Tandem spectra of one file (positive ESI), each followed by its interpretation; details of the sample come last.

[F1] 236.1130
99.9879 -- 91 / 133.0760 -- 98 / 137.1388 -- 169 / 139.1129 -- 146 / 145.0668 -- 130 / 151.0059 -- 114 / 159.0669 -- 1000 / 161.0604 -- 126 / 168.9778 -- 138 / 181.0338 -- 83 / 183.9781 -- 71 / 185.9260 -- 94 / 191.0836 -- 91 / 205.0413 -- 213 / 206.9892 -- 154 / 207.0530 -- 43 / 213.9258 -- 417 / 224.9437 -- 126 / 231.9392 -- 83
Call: The ion is C9H18NO6+. Another ion of the same compound would help confirm this. Some main peaks are unassigned, so the spectrum may be mixed. Retention 49 s.

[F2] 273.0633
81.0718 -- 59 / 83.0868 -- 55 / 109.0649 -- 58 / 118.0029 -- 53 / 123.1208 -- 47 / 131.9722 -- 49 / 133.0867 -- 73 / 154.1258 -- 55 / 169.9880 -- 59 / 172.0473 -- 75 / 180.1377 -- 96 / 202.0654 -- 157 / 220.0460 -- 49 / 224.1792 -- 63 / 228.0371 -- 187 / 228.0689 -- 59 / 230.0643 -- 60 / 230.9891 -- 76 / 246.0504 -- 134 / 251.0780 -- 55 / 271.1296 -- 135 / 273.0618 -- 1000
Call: Low-mass fragments fit 133.0867 C6H13O3+, 83.0868 C6H11+. Often a marker: 133.0867 (polyethylene glycol unit); isomers are possible. Retention 56 s.

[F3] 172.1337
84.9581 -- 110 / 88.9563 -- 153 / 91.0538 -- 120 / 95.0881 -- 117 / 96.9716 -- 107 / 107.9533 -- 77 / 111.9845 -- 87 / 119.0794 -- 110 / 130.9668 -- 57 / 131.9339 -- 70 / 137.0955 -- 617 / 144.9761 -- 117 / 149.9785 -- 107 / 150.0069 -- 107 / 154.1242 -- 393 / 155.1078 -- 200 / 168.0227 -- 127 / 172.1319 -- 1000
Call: Neutral losses: NH3 to 155.1078, H2O to 154.1242. Low-mass fragments fit 155.1078 C9H15O2+, 154.1242 C9H16NO+. Retention 66 s.

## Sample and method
Species: Homo sapiens
Instrument: maXis
Preparation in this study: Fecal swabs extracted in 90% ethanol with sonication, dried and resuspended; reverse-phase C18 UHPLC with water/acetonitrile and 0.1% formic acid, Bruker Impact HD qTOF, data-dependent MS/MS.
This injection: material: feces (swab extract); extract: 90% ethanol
Data set: AMG 500 09202016
